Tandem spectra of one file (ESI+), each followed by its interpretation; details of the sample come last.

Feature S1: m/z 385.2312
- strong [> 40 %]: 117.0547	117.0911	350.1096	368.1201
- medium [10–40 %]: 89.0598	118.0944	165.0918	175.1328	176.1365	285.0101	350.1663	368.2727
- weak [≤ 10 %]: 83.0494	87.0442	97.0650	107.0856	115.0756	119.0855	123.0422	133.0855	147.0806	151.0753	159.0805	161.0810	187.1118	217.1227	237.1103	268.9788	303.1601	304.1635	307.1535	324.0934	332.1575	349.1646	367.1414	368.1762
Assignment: Low-mass fragments fit 161.0810 C7H13O4+, 119.0855 C9H11+, 117.0911 C6H13O2+, 117.0547 C5H9O3+, 115.0756 C6H11O2+, 107.0856 C8H11+, 97.0650 C6H9O+, 89.0598 C4H9O2+, 87.0442 C4H7O2+, 83.0494 C5H7O+. Eluted at 6.3 min.

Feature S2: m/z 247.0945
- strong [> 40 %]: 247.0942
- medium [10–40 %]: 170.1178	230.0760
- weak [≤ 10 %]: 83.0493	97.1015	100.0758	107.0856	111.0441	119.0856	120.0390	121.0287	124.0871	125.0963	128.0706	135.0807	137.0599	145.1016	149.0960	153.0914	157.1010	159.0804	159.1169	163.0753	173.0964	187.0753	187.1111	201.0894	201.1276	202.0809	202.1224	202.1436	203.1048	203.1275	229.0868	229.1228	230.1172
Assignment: Best ion formula, uncertain: C12H16NaO4+. Eluted at 5.6 min.

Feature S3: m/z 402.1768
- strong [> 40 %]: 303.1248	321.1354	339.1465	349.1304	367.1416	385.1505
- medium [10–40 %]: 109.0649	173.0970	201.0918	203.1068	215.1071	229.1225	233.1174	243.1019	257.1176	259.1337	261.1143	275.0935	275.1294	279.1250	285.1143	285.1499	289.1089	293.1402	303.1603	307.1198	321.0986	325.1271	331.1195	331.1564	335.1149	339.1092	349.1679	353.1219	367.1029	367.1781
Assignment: Composition C18H28NO9+; not identified further. A better scan would help confirm this. Eluted at 4.5 min.

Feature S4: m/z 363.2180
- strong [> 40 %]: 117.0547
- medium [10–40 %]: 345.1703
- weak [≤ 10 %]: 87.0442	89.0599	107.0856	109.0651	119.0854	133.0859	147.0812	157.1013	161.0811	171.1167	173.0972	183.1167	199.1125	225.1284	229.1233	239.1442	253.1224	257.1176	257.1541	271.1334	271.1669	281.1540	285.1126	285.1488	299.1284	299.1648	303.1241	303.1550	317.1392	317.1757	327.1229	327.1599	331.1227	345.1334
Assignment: Low-mass fragments fit 161.0811 C7H13O4+, 133.0859 C6H13O3+, 117.0547 C5H9O3+, 89.0599 C4H9O2+. Eluted at 6.1 min.

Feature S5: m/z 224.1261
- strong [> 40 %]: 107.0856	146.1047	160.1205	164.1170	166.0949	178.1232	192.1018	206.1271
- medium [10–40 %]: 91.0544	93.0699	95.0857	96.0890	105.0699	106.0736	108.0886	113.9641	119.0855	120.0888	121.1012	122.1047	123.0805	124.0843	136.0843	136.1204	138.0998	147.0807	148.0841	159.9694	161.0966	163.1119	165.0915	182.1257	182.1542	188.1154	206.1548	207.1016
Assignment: Low-mass fragments fit 121.1012 C9H13+, 119.0855 C9H11+, 95.0857 C7H11+. Eluted at 5.6 min.

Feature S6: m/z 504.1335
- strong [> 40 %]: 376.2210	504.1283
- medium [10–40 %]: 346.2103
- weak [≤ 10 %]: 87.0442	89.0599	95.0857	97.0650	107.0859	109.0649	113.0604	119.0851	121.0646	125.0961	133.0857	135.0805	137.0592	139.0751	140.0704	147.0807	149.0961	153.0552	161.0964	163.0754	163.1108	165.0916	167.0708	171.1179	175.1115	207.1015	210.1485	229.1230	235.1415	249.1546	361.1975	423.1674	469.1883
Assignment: Low-mass fragments fit 165.0916 C10H13O2+, 149.0961 C10H13O+, 140.0704 C7H10NO2+, 135.0805 C9H11O+, 133.0857 C6H13O3+, 121.0646 C8H9O+, 109.0649 C7H9O+, 97.0650 C6H9O+, 95.0857 C7H11+, 89.0599 C4H9O2+, 87.0442 C4H7O2+. Eluted at 5.9 min.

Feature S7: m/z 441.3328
- strong [> 40 %]: 264.2326 [C17H30NO+ loss of C7H15NO4]	373.2857 [C23H37N2O2+ loss of CH8O3]	391.2955 [C23H39N2O3+ loss of CH6O2]	423.3235
- medium [10–40 %]: 81.0701 [C6H9+]	83.0494 [C5H7O+]	93.0701 [C7H9+]	95.0493 [C6H7O+]	95.0856 [C7H11+]	101.0595 [C5H9O2+]	105.0701 [C8H9+]	107.0855 [C8H11+]	109.0650 [C7H9O+]	109.1014 [C8H13+]	119.0857 [C9H11+]	121.1012 [C9H13+]	123.0420	123.0806	133.1014 [C10H13+]	135.0803 [C9H11O+]	137.0582	151.0746 [C9H11O2+]	157.1010 [C12H13+]	159.1172 [C12H15+]	177.0901	219.1012 [C13H15O3+]	236.2376 [C16H30N+]	237.1109	242.0800	247.2050 [C17H27O+ loss of C7H18N2O4]	284.0910	316.1189	363.3022	406.1951	409.3062 [C23H41N2O4+ loss of CH4O]
- weak [≤ 10 %]: 85.0647 [C5H9O+]
Assignment: Best ion formula, uncertain: C24H45N2O5+. Confidence 0.54. Eluted at 7.1 min.

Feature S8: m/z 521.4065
- strong [> 40 %]: 168.1749 [C11H22N+]	521.4064 [C29H53N4O4+ (precursor)]
- medium [10–40 %]: 100.1121 [C6H14N+]	209.1649 [C12H21N2O+]	394.3434 [C23H44N3O2+ loss of C6H9NO2]	503.3962 [C29H51N4O3+ loss of H2O]
- weak [≤ 10 %]: 83.0856 [C6H11+]	93.0700	95.0491	98.0964 [C6H12N+]	105.0698 [C8H9+]	109.0650	109.1012 [C8H13+]	111.0445 [C6H7O2+]	119.0855 [C9H11+]	121.0643 [C8H9O+]	121.1014 [C9H13+]	133.1012 [C10H13+]	147.1163	159.1167	166.1594 [C11H20N+]	175.1112	177.0913	182.1538 [C11H20NO+]	210.1494 [C12H20NO2+]	227.1759	231.1382	277.2285 [C17H29N2O+]	294.2542 [C17H32N3O+]	295.2380 [C17H31N2O2+]	326.2803	336.2294 [C18H30N3O3+ loss of C11H23NO]	404.2909	435.3327	453.3440 [C24H45N4O4+ loss of C5H8]	489.1678
Assignment: Ion C29H53N4O4+, likely [M+H]+ of C29H52N4O4; structure open. Confidence 0.86. Eluted at 7.1 min.

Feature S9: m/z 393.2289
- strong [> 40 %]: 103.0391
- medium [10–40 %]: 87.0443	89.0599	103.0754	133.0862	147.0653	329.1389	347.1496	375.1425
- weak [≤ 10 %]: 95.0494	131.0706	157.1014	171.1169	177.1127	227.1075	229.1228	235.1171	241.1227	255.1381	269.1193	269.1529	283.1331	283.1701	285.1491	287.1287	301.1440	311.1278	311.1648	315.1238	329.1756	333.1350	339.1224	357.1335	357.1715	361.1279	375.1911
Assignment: Low-mass fragments fit 157.1014 C12H13+, 147.0653 C6H11O4+, 133.0862 C6H13O3+, 131.0706 C6H11O3+, 103.0754 C5H11O2+, 103.0391 C4H7O3+, 89.0599 C4H9O2+, 87.0443 C4H7O2+. Eluted at 5.2 min.

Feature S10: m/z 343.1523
- strong [> 40 %]: 343.1528 [C18H24NaO5+ (precursor)]
- medium [10–40 %]: 325.1419 [C18H22NaO4+ loss of H2O]
- weak [≤ 10 %]: 81.0702 [C6H9+]	83.0493 [C5H7O+]	85.0649 [C5H9O+]	93.0702 [C7H9+]	95.0493 [C6H7O+]	95.0858 [C7H11+]	97.0649 [C6H9O+]	99.0441 [C5H7O2+]	105.0699 [C8H9+]	107.0857 [C8H11+]	109.0650 [C7H9O+]	109.1013 [C8H13+]	111.0807 [C7H11O+]	113.0598 [C6H9O2+]	119.0859 [C9H11+]	121.1013 [C9H13+]	123.0421 [C5H8NaO2+]	123.0808	133.1011 [C10H13+]	135.0805 [C9H11O+]	137.0964 [C9H13O+]	139.0753 [C8H11O2+]	145.1017 [C11H13+ loss of C7H11NaO5]	157.1016 [C12H13+ loss of C6H11NaO5]	161.0964 [C11H13O+ loss of C7H11NaO4]	181.0848	187.1122 [C13H15O+ loss of C5H9NaO4]	205.1234 [C13H17O2+ loss of C5H7NaO3]	224.0231	255.1376 [C17H19O2+ loss of CH5NaO3]	281.1527	297.1494	299.1626 [C17H24NaO3+ loss of CO2]	325.1795
Assignment: Best ion formula, uncertain: C18H24NaO5+. Confidence 0.54. Eluted at 7.6 min.

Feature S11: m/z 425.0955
- strong [> 40 %]: 137.0597 [C8H9O2+]	139.0310 [C8H8Cl+]	175.0077 [C8H9Cl2+]
- medium [10–40 %]: 83.0493 [C5H7O+]	89.0423 [C4H9S+]	97.0650 [C6H9O+]	99.0443 [C5H7O2+]	109.0649 [C7H9O+]	111.0442 [C6H7O2+]	123.0420	123.0805	151.0753 [C9H11O2+]	179.0697 [C10H11O3+]	185.0632 [C9H13O2S+]	193.0849	237.1098	245.0849 [C11H17O4S+ loss of C7H10Cl2O]	281.0504 [C15H15Cl2O+ loss of C3H12O4S]	309.0443 [C16H15Cl2O2+ loss of C2H12O3S]	341.0719 [C17H19Cl2O3+ loss of CH8O2S]	390.1623	425.0930 [C18H27Cl2O5S+ (precursor)]
- weak [≤ 10 %]: 79.0546 [C6H7+]	95.0495 [C6H7O+]	107.0855 [C8H11+]	115.0756 [C6H11O2+]	121.0648 [C8H9O+]	129.0550 [C6H9O3+]	133.1009 [C10H13+]	157.1012 [C12H13+]	211.0958 [C11H15O4+]	259.0999 [C12H19O4S+ loss of C6H8Cl2O]	343.1902	389.1599	407.1668	408.1721
Assignment: Best ion formula, uncertain: C18H27Cl2O5S+. Confidence 0.53. Eluted at 6.9 min.

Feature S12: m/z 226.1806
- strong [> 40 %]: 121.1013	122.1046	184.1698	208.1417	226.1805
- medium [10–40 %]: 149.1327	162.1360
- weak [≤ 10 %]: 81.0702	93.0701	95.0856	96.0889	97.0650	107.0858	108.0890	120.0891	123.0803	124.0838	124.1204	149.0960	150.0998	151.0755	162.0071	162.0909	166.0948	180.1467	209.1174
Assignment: Best ion formula, uncertain: C13H24NO2+. Eluted at 6.6 min.

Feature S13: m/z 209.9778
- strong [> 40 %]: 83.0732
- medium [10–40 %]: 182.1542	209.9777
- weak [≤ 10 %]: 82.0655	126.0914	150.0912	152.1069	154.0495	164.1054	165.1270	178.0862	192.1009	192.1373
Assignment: Not annotated. Eluted at 5.7 min.

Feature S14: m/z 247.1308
- strong [> 40 %]: 247.1311 [C13H20NaO3+ (precursor)]
- medium [10–40 %]: 124.0872	201.0887 [C11H14NaO2+ loss of C2H6O]	229.0843
- weak [≤ 10 %]: 81.0701 [C6H9+ loss of C7H11NaO3]	91.0543 [C7H7+ loss of C6H13NaO3]	93.0700 [C7H9+ loss of C6H11NaO3]	95.0490 [C6H7O+ loss of C7H13NaO2]	95.0856 [C7H11+ loss of C6H9NaO3]	105.0698 [C8H9+ loss of C5H11NaO3]	109.0285 [C6H5O2+ loss of C7H15NaO]	109.0646 [C7H9O+ loss of C6H11NaO2]	109.1014 [C8H13+ loss of C5H7NaO3]	119.0858 [C9H11+ loss of C4H9NaO3]	131.0855 [C10H11+ loss of C3H9NaO3]	133.1012 [C10H13+ loss of C3H7NaO3]	137.0963 [C9H13O+ loss of C4H7NaO2]	145.0647 [C10H9O+ loss of C3H11NaO2]	145.1013 [C11H13+ loss of C2H7NaO3]	149.0964 [C10H13O+ loss of C3H7NaO2]	151.1123 [C10H15O+ loss of C3H5NaO2]	159.0808 [C11H11O+ loss of C2H9NaO2]	159.1172 [C12H15+ loss of CH5NaO3]	161.0967 [C11H13O+ loss of C2H7NaO2]	165.0919 [C10H13O2+ loss of C3H7NaO]	173.0965 [C12H13O+ loss of CH7NaO2]	173.1327 [C13H17+ loss of H3NaO3]	179.1071 [C11H15O2+ loss of C2H5NaO]	187.0750	187.1115 [C13H15O+ loss of H5NaO2]	189.0907	197.1173 [C11H17O3+ loss of C2H3Na]	201.1275	205.1220 [C13H17O2+ loss of H3NaO]	219.1384	229.1219
Assignment: Ion C13H20NaO3+, likely [M+Na]+ of C13H20O3; structure open. This ion alone may not settle the call. Confidence 0.87. Eluted at 6.7 min.

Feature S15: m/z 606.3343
- strong [> 40 %]: 103.0391 [C4H7O3+]	117.0548 [C5H9O3+ (*CCOCC(=O)OC)]
- medium [10–40 %]: 87.0443 [C4H7O2+]	89.0599 [C4H9O2+]	133.0861 [C6H13O3+]
- weak [≤ 10 %]: 95.0493	103.0753 [C5H11O2+]	127.0758	131.0703 [C6H11O3+]	147.0654 [C6H11O4+]	157.0855	161.0814 [C7H13O4+ (*CCOCCOCC(=O)OC)]	177.1123	191.0914	235.1174
Assignment: Likely COC(=O)COCCOCCOCCOCCOCCOCCOCCOCCOCCOCCOCC(=O)O (C25H48O15, [M+NH4]+). Confidence 0.71. Eluted at 5.3 min.
Ranked candidates for C25H48O15 [M+NH4]+: COC(=O)COCCOCCOCCOCCOCCOCCOCCOCCOCCOCCOCC(=O)O 71%; something else 29%

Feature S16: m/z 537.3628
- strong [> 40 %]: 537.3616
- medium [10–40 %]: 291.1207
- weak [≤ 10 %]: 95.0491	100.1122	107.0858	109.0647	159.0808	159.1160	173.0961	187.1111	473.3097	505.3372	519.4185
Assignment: Neutral losses: CH4O to 505.3372. Low-mass fragments fit 107.0858 C8H11+, 95.0491 C6H7O+. Eluted at 5.4 min.

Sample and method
Source given for the study: environmental samples
Instrument: Q Exactive
Setting: dark incubation experiment
Material: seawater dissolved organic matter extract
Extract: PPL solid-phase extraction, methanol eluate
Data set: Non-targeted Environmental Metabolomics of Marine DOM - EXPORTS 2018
